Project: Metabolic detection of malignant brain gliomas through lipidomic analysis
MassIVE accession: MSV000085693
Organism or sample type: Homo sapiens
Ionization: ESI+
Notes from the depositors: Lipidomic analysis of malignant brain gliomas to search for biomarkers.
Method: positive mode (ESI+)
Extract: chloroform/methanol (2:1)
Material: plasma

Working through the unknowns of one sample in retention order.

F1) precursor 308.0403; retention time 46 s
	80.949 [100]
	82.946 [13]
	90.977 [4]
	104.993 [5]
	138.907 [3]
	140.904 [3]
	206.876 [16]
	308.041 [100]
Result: Likely inorganic or metal-containing ion.

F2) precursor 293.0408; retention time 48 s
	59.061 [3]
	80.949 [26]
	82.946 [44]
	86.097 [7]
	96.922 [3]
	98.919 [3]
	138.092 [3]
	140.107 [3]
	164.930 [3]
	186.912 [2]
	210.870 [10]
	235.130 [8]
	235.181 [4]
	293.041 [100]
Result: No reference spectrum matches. No confident formula. By mass alone: 86.097 C5H12N+, 59.061 C2H7N2+.

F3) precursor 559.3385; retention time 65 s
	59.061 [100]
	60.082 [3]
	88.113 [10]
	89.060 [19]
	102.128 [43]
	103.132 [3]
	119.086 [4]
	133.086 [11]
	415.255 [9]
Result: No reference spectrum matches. Ranked ion formulas (unconfirmed): C31H47N2O7+ (score 0.61, explains 89%). Under C31H47N2O7+: fragment formulas: 102.128 C6H16N+, 88.113 C5H14N+, 59.061 C2H7N2+.

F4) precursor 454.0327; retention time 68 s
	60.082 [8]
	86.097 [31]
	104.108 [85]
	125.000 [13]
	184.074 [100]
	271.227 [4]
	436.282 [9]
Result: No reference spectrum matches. No confident formula. By mass alone: 104.108 C5H14NO+, 86.097 C5H12N+, 60.082 C3H10N+.

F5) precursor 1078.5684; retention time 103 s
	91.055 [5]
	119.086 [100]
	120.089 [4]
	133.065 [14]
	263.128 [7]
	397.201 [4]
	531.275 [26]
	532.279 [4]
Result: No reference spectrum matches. No confident formula. By mass alone: 119.086 C9H11+, 91.055 C7H7+.

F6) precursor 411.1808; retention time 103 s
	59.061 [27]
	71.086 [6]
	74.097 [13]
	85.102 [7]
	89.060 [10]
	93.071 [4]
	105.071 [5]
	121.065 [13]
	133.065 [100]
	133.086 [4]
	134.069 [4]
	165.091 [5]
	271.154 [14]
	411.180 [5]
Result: Best ion formula, uncertain: C24H27O6+.
Fragment ions: 411.180 C24H27O6+ precursor | 165.091 C10H13O2+ | 133.065 C9H9O+ | 121.065 C8H9O+ | 105.071 C8H9+ | 85.102 C6H13+ | 71.086 C5H11+

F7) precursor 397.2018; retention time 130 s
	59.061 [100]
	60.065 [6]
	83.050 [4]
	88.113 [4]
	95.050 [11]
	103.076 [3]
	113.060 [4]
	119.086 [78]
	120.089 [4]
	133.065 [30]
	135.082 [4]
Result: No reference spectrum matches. Ranked ion formulas (unconfirmed): C17H29N6O3S+ (score 0.11, explains 91%). By mass alone: 119.086 C9H11+, 95.050 C6H7O+, 59.061 C2H7N2+.

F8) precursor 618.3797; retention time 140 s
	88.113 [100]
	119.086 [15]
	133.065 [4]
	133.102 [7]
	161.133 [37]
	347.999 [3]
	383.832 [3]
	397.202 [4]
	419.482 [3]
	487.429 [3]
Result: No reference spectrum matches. Ranked ion formulas (unconfirmed): C38H52NO6+ (score 0.64, explains 70%). Under C38H52NO6+: assigned ions: 161.133 C12H17+, 133.102 C10H13+, 119.086 C9H11+, 88.113 C5H14N+.

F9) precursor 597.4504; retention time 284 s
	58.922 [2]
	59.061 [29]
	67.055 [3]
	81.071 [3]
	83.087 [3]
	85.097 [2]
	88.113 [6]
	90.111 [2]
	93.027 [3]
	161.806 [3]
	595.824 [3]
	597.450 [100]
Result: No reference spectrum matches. No confident formula. By mass alone: 88.113 C5H14N+, 83.087 C6H11+, 81.071 C6H9+, 59.061 C2H7N2+.

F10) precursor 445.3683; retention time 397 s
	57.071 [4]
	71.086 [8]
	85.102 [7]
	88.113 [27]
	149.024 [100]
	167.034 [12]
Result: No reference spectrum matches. No confident formula. By mass alone: 88.113 C5H14N+, 85.102 C6H13+, 71.086 C5H11+.

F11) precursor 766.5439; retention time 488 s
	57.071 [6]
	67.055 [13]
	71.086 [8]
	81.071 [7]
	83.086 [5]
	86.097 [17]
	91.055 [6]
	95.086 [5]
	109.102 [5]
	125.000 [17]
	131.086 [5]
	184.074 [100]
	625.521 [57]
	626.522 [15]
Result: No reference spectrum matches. No confident formula. By mass alone: 109.102 C8H13+, 95.086 C7H11+, 91.055 C7H7+, 86.097 C5H12N+, 81.071 C6H9+, 71.086 C5H11+, 67.055 C5H7+.

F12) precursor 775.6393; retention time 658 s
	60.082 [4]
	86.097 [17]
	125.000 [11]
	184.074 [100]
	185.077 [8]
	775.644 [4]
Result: A weak lead: PC O-36:1, C44H88NO7P, [M+H]+. The selected precursor is its M+1 isotope peak.

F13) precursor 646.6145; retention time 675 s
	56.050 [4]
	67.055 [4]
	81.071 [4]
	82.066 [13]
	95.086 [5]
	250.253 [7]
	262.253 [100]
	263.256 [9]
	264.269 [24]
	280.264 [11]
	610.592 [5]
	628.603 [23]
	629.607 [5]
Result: The ion is C42H80NO3+.

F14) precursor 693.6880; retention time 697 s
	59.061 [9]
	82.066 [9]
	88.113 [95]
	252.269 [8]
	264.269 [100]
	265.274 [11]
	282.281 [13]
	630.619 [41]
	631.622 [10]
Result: Best ion formula, uncertain: C44H89N2O3+.
